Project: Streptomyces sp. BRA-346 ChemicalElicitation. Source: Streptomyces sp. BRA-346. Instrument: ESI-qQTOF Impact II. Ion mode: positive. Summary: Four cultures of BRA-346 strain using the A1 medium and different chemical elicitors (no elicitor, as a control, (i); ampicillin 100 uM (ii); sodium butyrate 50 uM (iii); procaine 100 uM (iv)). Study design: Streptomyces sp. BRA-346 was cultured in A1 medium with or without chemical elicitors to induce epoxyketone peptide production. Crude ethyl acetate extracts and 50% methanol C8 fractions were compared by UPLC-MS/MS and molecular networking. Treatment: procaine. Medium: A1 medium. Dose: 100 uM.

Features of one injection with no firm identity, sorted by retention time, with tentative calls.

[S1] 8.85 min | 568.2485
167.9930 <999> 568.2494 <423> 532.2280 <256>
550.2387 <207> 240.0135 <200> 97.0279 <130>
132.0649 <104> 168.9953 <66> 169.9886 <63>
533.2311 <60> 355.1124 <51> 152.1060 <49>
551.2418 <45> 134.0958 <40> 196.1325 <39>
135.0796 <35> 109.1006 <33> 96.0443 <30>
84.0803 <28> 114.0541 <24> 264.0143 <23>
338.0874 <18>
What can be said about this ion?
Precursor loses H2O to 550.2387, 2 H2O to 532.2280. Small ions: 132.0649 C5H10NO3+. Tentative formulas, best first: C26H38N3O11+ (96% of fragment height). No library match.

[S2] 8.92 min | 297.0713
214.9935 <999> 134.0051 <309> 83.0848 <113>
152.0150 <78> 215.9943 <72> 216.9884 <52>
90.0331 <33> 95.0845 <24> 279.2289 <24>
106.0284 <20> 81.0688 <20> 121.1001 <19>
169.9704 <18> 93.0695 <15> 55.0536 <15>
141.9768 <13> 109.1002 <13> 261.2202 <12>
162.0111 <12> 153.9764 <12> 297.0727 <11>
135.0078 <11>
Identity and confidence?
Tentatively N-cyclohexyl-1,3-benzothiazole-2-sulfonamide, O=S(=O)(NC1CCCCC1)c1nc2ccccc2s1 (C13H16N2O2S2, [M+H]+). Class: Benzothiazoles. Estimated probability 0.55.
Candidates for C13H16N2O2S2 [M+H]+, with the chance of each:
N-cyclohexyl-1,3-benzothiazole-2-sulfonamide, O=S(=O)(NC1CCCCC1)c1nc2ccccc2s1: 0.55
none of these: 0.45
Peaks:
83.0848: C6H11+
134.0051: C7H4NS+
152.0150: C7H6NOS+
214.9935: C7H7N2O2S2+ (C6H10 lost)
297.0727: C13H17N2O2S2+ precursor

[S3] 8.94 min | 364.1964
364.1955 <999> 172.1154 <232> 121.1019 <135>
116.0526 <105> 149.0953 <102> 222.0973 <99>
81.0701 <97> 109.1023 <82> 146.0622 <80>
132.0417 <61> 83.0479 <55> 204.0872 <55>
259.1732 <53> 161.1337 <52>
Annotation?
Small ions: 121.1019 C9H13+, 81.0701 C6H9+. Tentative formulas, best first: C17H34NO3S2+ (80% of fragment height). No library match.

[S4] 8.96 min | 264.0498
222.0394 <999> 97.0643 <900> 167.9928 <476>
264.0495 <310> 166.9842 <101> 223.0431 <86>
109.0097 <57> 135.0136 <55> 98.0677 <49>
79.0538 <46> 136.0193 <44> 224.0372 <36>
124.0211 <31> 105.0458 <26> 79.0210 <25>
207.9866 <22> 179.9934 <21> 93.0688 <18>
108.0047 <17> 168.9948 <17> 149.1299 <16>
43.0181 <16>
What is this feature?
C13H14NOS2+; most likely C13H13NOS2 as [M+H]+. No structure assigned. Estimated probability 0.76.
Peaks:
79.0538: C6H7+
97.0643: C6H9O+
109.0097: C6H5S+
166.9842: C7H5NS2+•
167.9928: C7H6NS2+ (C6H8O lost)
222.0394: C11H12NS2+ (C2H2O lost)
264.0495: C13H14NOS2+ precursor

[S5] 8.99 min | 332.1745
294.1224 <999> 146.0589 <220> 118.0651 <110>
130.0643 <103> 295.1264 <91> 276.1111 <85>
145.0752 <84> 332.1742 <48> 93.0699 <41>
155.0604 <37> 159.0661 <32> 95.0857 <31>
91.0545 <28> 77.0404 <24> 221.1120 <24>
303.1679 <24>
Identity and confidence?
Small ions: 145.0752 C9H9N2+, 130.0643 C9H8N+, 118.0651 C8H8N+. No formula scored well. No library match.

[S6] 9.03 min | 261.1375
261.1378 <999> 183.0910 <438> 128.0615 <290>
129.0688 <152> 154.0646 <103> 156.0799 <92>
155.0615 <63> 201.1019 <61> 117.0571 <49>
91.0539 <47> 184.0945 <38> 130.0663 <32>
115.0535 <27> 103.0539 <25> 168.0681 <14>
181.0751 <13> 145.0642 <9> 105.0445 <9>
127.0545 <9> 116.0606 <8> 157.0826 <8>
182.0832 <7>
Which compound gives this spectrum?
Tentatively 2,5-dibenzylpyrazine, c1ccc(Cc2cnc(Cc3ccccc3)cn2)cc1 or a related isomer (C18H16N2, [M+H]+). Estimated probability 0.58.
Candidates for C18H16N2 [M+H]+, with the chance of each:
2,5-dibenzylpyrazine, c1ccc(Cc2cnc(Cc3ccccc3)cn2)cc1: 0.37
4,6-dibenzylpyrimidine, c1ccc(Cc2cc(Cc3ccccc3)ncn2)cc1: 0.04
none of these: 0.59
Peaks:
91.0539: C7H7+
103.0539: C8H7+
115.0535: C9H7+
117.0571: C8H7N+•
128.0615: C10H8+•
129.0688: C10H9+
154.0646: C11H8N+
156.0799: C11H10N+
183.0910: C12H11N2+ (C6H6 lost)
261.1378: C18H17N2+ precursor

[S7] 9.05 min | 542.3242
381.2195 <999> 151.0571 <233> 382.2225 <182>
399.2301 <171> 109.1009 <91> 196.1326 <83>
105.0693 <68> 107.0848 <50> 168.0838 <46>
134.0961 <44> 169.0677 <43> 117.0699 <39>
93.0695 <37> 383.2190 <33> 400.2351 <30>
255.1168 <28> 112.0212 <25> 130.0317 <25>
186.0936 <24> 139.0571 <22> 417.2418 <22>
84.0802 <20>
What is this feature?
Small ions: 109.1009 C8H13+, 107.0848 C8H11+, 105.0693 C8H9+. Tentative formulas, best first: C27H48N3O6S+ (100% of fragment height). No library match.

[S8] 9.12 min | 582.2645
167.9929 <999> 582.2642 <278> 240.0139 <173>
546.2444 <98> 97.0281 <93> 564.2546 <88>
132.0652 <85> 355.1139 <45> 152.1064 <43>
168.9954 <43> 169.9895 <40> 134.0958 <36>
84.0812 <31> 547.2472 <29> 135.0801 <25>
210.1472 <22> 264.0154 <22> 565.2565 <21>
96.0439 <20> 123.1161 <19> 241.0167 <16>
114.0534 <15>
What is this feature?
Small ions: 132.0652 C5H10NO3+. Tentative formulas, best first: C27H40N3O11+ (93% of fragment height). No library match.

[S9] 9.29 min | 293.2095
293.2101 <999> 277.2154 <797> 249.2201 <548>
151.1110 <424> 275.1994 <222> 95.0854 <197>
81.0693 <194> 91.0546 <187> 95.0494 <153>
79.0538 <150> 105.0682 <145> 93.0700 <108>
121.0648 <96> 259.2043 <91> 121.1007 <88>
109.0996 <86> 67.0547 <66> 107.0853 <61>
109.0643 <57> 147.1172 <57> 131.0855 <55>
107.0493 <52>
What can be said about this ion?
Composition C18H29O3+; not identified further. Class: Fatty Acyls. Estimated probability 1.00.
Peaks:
67.0547: C5H7+
79.0538: C6H7+
81.0693: C6H9+
91.0546: C7H7+
93.0700: C7H9+
95.0494: C6H7O+
95.0854: C7H11+
107.0493: C7H7O+
107.0853: C8H11+
109.0643: C7H9O+
109.0996: C8H13+
121.0648: C8H9O+
121.1007: C9H13+
131.0855: C10H11+
147.1172: C11H15+
151.1110: C10H15O+
249.2201: C17H29O+ (CO2 lost)
275.1994: C18H27O2+ (H2O lost)
293.2101: C18H29O3+ precursor

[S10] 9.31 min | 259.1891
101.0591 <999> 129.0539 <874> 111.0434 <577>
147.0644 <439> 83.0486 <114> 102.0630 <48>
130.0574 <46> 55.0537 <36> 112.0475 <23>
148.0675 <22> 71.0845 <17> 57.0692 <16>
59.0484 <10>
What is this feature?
[M+H]+ of C14H26O4; probably Mono(2-ethylhexyl) adipate, CCCCC(CC)COC(=O)CCCCC(=O)O or a near isomer. Class: Fatty Acyls. Estimated probability 0.82.
Candidates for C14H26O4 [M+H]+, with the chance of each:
Mono(2-ethylhexyl) adipate, CCCCC(CC)COC(=O)CCCCC(=O)O: 0.40
Diisobutyl adipate, CC(C)COC(=O)CCCCC(=O)OCC(C)C: 0.04
none of these: 0.56
Peaks:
83.0486: C5H7O+
101.0591: C5H9O2+
111.0434: C6H7O2+
129.0539: C6H9O3+
147.0644: C6H11O4+

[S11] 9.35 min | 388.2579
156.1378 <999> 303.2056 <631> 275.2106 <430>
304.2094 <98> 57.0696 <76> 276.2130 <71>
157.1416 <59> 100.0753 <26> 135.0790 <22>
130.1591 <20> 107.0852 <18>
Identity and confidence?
Best ion formula, uncertain: C22H34N3O3+. Estimated probability 0.63.
Peaks:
57.0696: C4H9+
156.1378: C9H18NO+
275.2106: C17H27N2O+
303.2056: C18H27N2O2+ (C4H7NO lost)

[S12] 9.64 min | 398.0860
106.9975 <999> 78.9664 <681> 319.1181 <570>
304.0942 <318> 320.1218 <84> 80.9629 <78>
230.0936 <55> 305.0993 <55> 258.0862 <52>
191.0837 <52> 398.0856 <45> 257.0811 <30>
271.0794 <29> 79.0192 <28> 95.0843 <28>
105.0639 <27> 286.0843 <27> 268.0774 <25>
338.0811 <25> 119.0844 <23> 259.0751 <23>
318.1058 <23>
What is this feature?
Tentative formulas, best first: C21H20NO3S2+ (91% of fragment height). The first would be C21H19NO3S2 as [M+H]+. Under C21H20NO3S2+: fragment formulas: 191.0837 C15H11+, 106.9975 C3H7S2+, 80.9629 HO3S+, 78.9664 CH3S2+. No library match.

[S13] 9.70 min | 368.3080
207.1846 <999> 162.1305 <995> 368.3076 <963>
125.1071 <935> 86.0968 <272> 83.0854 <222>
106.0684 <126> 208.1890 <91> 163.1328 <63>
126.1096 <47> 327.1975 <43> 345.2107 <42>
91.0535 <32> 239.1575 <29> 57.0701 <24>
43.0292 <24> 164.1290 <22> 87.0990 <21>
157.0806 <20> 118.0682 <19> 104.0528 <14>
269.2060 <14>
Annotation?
Small ions: 125.1071 C7H13N2+, 86.0968 C5H12N+, 83.0854 C6H11+. Tentative formulas, best first: C21H42N3S+ (76% of fragment height). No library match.

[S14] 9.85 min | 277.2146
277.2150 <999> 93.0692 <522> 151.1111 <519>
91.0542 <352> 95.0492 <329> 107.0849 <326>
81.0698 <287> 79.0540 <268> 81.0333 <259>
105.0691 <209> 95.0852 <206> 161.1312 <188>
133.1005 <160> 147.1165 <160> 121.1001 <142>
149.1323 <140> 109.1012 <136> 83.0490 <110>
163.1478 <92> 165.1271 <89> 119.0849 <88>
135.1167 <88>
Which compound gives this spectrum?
A weak lead: FA 18:3;O, C18H30O3, [M+H-H2O]+. Estimated probability 0.55.
Peaks:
79.0540: C6H7+
81.0333: C5H5O+
81.0698: C6H9+
83.0490: C5H7O+
91.0542: C7H7+
93.0692: C7H9+
95.0492: C6H7O+
95.0852: C7H11+
105.0691: C8H9+
107.0849: C8H11+
109.1012: C8H13+
119.0849: C9H11+
121.1001: C9H13+
133.1005: C10H13+
135.1167: C10H15+
147.1165: C11H15+
149.1323: C11H17+
151.1111: C10H15O+
161.1312: C12H17+
163.1478: C12H19+
165.1271: C11H17O+
277.2150: C18H29O2+ precursor

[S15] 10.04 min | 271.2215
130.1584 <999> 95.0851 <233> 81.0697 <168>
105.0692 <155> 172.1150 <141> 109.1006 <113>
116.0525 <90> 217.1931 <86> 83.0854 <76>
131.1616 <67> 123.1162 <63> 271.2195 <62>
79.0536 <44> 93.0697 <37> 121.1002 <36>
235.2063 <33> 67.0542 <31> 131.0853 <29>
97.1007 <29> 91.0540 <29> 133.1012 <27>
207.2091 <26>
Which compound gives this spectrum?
C15H31N2S+; most likely C15H30N2S as [M+H]+. No structure assigned. This scan alone may not settle the call. Estimated probability 0.85.
Candidates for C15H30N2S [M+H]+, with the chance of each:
1,1-dibutyl-3-cyclohexylthiourea, CCCCN(CCCC)C(=S)NC1CCCCC1: 0.29
3-cyclohexyl-1,1-bis(2-methylpropyl)thiourea, CC(C)CN(CC(C)C)C(=S)NC1CCCCC1: 0.12
none of these: 0.59
Peaks:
79.0536: C6H7+
81.0697: C6H9+
83.0854: C6H11+
95.0851: C7H11+
105.0692: C8H9+
109.1006: C8H13+
116.0525: C5H10NS+
123.1162: C9H15+
130.1584: C8H20N+
172.1150: C9H18NS+ (C6H13N lost)
271.2195: C15H31N2S+ precursor

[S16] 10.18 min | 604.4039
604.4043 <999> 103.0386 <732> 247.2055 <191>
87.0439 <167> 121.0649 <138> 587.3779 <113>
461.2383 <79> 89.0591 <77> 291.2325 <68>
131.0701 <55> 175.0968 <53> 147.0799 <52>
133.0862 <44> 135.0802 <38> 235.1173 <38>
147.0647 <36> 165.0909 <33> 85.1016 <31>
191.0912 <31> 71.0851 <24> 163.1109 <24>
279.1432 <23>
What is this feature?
Tentatively CCCCCCCCCc1ccc(OCCOCCOCCOCCOCCOCCOCCOCC(=O)O)cc1 or a related isomer (C31H54O10, [M+NH4]+). Estimated probability 0.52.
Candidates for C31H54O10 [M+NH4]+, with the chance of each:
CCCCCCCCCc1ccc(OCCOCCOCCOCCOCCOCCOCCOCC(=O)O)cc1: 0.39
CCC(C)CCC(CC)c1ccc(OCCOCCOCCOCCOCCOCCOCCOCC(=O)O)cc1: 0.05
CCCCCCC(C)(C)c1ccc(OCCOCCOCCOCCOCCOCCOCCOCC(=O)O)cc1 (in silico): 0.03
none of these: 0.53
Peaks:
85.1016: C6H13+
87.0439: C4H7O2+
89.0591: C4H9O2+
103.0386: C4H7O3+
121.0649: C8H9O+
131.0701: C6H11O3+
133.0862: C6H13O3+
135.0802: C9H11O+
147.0647: C6H11O4+
147.0799: C10H11O+
165.0909: C10H13O2+
175.0968: C8H15O4+
191.0912: C8H15O5+
235.1173: C10H19O6+
247.2055: C17H27O+
291.2325: C19H31O2+
461.2383: C22H37O10+
587.3779: C31H55O10+ (NH3 lost)
604.4043: C31H58NO10+ precursor

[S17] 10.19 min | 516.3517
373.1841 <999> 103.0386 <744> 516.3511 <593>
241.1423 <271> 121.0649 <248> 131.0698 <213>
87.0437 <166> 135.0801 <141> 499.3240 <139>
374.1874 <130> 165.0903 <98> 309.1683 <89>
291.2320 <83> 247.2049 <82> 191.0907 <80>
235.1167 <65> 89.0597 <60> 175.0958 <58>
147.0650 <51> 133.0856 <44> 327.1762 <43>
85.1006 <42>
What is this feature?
Tentatively CCCCCCCCCc1ccc(OCCOCCOCCOCCOCCOCC(=O)O)cc1 or a related isomer (C27H46O8, [M+NH4]+). Estimated probability 0.52.
Candidates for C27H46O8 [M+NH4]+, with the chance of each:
CCCCCCCCCc1ccc(OCCOCCOCCOCCOCCOCC(=O)O)cc1: 0.42
CCC(C)CCC(CC)c1ccc(OCCOCCOCCOCCOCCOCC(=O)O)cc1: 0.08
none of these: 0.50
Peaks:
85.1006: C6H13+
87.0437: C4H7O2+
103.0386: C4H7O3+
121.0649: C8H9O+
131.0698: C6H11O3+
135.0801: C9H11O+
147.0650: C6H11O4+
165.0903: C10H13O2+
175.0958: C8H15O4+
191.0907: C8H15O5+
235.1167: C10H19O6+
241.1423: C13H21O4+
247.2049: C17H27O+
291.2320: C19H31O2+
373.1841: C18H29O8+
499.3240: C27H47O8+ (NH3 lost)
516.3511: C27H50NO8+ precursor

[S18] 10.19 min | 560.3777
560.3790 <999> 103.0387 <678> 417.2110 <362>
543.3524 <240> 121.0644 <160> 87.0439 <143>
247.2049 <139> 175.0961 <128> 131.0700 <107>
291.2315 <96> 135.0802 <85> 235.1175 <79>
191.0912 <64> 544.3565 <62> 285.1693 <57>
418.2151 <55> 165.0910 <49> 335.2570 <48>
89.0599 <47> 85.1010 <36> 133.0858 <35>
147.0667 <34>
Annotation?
Tentatively CCCCCCCCCc1ccc(OCCOCCOCCOCCOCCOCCOCC(=O)O)cc1 or a related isomer (C29H50O9, [M+NH4]+). Estimated probability 0.52.
Candidates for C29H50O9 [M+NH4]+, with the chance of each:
CCCCCCCCCc1ccc(OCCOCCOCCOCCOCCOCCOCC(=O)O)cc1: 0.36
CCC(C)CCC(CC)c1ccc(OCCOCCOCCOCCOCCOCCOCC(=O)O)cc1: 0.08
none of these: 0.56
Peaks:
85.1010: C6H13+
87.0439: C4H7O2+
89.0599: C4H9O2+
103.0387: C4H7O3+
121.0644: C8H9O+
131.0700: C6H11O3+
133.0858: C6H13O3+
135.0802: C9H11O+
165.0910: C10H13O2+
175.0961: C8H15O4+
191.0912: C8H15O5+
235.1175: C10H19O6+
247.2049: C17H27O+
285.1693: C15H25O5+
291.2315: C19H31O2+
335.2570: C21H35O3+
417.2110: C20H33O9+
543.3524: C29H51O9+ (NH3 lost)
560.3790: C29H54NO9+ precursor

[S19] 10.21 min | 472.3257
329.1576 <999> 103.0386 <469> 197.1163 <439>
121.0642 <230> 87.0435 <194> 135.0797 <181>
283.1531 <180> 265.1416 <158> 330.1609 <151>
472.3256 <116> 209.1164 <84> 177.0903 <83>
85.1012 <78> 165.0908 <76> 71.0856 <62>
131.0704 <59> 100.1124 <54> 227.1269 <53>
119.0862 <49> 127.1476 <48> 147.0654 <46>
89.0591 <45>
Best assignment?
Tentatively CCCCCCCCCc1ccc(OCCOCCOCCOCCOCC(=O)O)cc1 or a related isomer (C25H42O7, [M+NH4]+). Estimated probability 0.52.
Candidates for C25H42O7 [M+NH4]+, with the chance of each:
CCCCCCCCCc1ccc(OCCOCCOCCOCCOCC(=O)O)cc1: 0.21
CCC(C)CCC(CC)c1ccc(OCCOCCOCCOCCOCC(=O)O)cc1: 0.09
CCCCCCC(C)(C)c1ccc(OCCOCCOCCOCCOCC(=O)O)cc1 (in silico): 0.05
none of these: 0.65
Peaks:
71.0856: C5H11+
85.1012: C6H13+
87.0435: C4H7O2+
103.0386: C4H7O3+
119.0862: C9H11+
121.0642: C8H9O+
127.1476: C9H19+
131.0704: C6H11O3+
135.0797: C9H11O+
147.0654: C6H11O4+
165.0908: C10H13O2+
177.0903: C11H13O2+
197.1163: C11H17O3+
209.1164: C12H17O3+
227.1269: C12H19O4+
283.1531: C15H23O5+
329.1576: C16H25O7+
472.3256: C25H46NO7+ precursor

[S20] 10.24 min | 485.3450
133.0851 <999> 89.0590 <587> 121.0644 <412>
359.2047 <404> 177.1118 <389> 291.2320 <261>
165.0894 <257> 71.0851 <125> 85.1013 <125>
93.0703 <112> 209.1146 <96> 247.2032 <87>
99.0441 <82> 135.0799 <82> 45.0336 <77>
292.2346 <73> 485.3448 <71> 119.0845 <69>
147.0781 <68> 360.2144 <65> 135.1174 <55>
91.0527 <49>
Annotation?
Tentatively CCCCCCCCCc1ccc(OCCOCCOCCOCCOCCOCCO)cc1 or a related isomer (C27H48O7, [M+H]+). Class: Benzene and substituted derivatives. Estimated probability 0.51.
Candidates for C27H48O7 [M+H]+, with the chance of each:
CCCCCCCCCc1ccc(OCCOCCOCCOCCOCCOCCO)cc1: 0.12
CCCCCCC(C)(C)c1ccc(OCCOCCOCCOCCOCCOCCO)cc1: 0.12
none of these: 0.76
Peaks:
45.0336: C2H5O+
71.0851: C5H11+
85.1013: C6H13+
93.0703: C7H9+
99.0441: C5H7O2+
119.0845: C9H11+
121.0644: C8H9O+
135.0799: C9H11O+
135.1174: C10H15+
165.0894: C10H13O2+
247.2032: C17H27O+
291.2320: C19H31O2+
359.2047: C18H31O7+
485.3448: C27H49O7+ precursor

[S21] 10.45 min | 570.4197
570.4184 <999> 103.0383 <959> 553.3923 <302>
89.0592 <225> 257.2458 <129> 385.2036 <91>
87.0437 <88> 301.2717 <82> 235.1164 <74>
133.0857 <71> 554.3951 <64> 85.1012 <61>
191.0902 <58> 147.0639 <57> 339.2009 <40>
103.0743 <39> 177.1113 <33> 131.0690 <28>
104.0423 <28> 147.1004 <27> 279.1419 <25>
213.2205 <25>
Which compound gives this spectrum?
Tentatively CCCCCCCCCCCCOCCOCCOCCOCCOCCOCCOCCOCC(=O)O or a related isomer (C28H56O10, [M+NH4]+). Class: Carboxylic acids and derivatives. Estimated probability 0.52.
Candidates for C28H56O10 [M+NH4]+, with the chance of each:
CCCCCCCCCCCCOCCOCCOCCOCCOCCOCCOCCOCC(=O)O: 0.52
none of these: 0.48
Peaks:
85.1012: C6H13+
87.0437: C4H7O2+
89.0592: C4H9O2+
103.0383: C4H7O3+
103.0743: C5H11O2+
133.0857: C6H13O3+
147.0639: C6H11O4+
191.0902: C8H15O5+
235.1164: C10H19O6+
257.2458: C16H33O2+
301.2717: C18H37O3+
339.2009: C15H31O8+
385.2036: C16H33O10+
553.3923: C28H57O10+ (NH3 lost)
570.4184: C28H60NO10+ precursor

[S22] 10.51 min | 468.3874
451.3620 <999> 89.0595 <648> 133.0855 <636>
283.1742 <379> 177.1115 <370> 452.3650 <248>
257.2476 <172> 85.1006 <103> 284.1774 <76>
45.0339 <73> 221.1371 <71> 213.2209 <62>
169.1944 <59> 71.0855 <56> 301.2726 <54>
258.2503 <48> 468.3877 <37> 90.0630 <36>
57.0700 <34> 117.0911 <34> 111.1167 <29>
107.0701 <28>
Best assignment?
Tentatively Hexaethylene glycol monododecyl ether, CCCCCCCCCCCCOCCOCCOCCOCCOCCOCCO or a related isomer (C24H50O7, [M+NH4]+). Class: Organooxygen compounds. Estimated probability 0.70.
Candidates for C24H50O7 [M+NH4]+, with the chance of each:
Hexaethylene glycol monododecyl ether, CCCCCCCCCCCCOCCOCCOCCOCCOCCOCCO: 0.70
none of these: 0.30
Peaks:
45.0339: C2H5O+
71.0855: C5H11+
85.1006: C6H13+
169.1944: C12H25+
213.2209: C14H29O+
257.2476: C16H33O2+
283.1742: C12H27O7+
451.3620: C24H51O7+ (NH3 lost)
468.3877: C24H54NO7+ precursor
